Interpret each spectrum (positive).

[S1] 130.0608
112.8499/594|99.9295/610|88.0396/852 C3H6NO2+|71.0131/1000 C3H3O2+|53.0607/588
Best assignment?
Best ion formula, uncertain: C4H8N3O2+. Confidence 0.87. The spectrum may be mixed. RT = 0.4 min Energy setting: 53.

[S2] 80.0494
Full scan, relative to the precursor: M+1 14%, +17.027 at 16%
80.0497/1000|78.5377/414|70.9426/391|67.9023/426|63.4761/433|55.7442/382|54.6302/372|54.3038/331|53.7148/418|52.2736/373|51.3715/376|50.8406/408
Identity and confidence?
Best ion formula, uncertain: C5H6N+. Another ion of the same compound would help confirm this. Some main peaks are unassigned, so the spectrum may be mixed. RT = 0.4 min Energy setting: 53.

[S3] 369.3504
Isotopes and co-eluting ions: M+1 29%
147.1172/251 C11H15+|119.0859/278 C9H11+|109.1014/251 C8H13+|107.0858/202 C8H11+|106.0735/263|105.0702/710 C8H9+|95.0858/466 C7H11+|95.0495/236|93.0702/383 C7H9+|92.0578/295|91.0544/821 C7H7+|82.0734/254|81.0701/825 C6H9+|79.0545/686 C6H7+|69.0702/303 C5H9+|68.0579/189|67.0546/1000 C5H7+|55.0547/727 C4H7+
What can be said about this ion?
The ion is C27H45+. Class: Steroids and steroid derivatives. This scan alone may not settle the call. Confidence 0.97. RT = 0.9 min Energy setting: 53.
Chance of each structure: 5alpha-cholest-7-en-3beta-ol, CC(C)CCCC(C)C1CCC2C3=CCC4CC(O)CCC4(C)C3CCC21C as [M+H-H2O]+ (11%); CC(C)CCCC(C)C1CCC2C3CCC4CC(O)(O)CCC4(C)C3CCC12C as [M+H-2H2O]+ (6%); 5-beta-cholestan-3-beta,6-beta-diol, CC(C)CCCC(C)C1CCC2C3CC(O)C4CC(O)CCC4(C)C3CCC12C as [M+H-2H2O]+ (4%); none of these (79%)

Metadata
Organism or sample type: Rattus norvegicus
MS platform: Thermo Q Exactive Orbitrap
Treatment: fluoxetine
Dose: 15 mg/kg/day
Health: control (group housed)
Time: 3 weeks treatment
Material: serum
Run details: group: Control
Data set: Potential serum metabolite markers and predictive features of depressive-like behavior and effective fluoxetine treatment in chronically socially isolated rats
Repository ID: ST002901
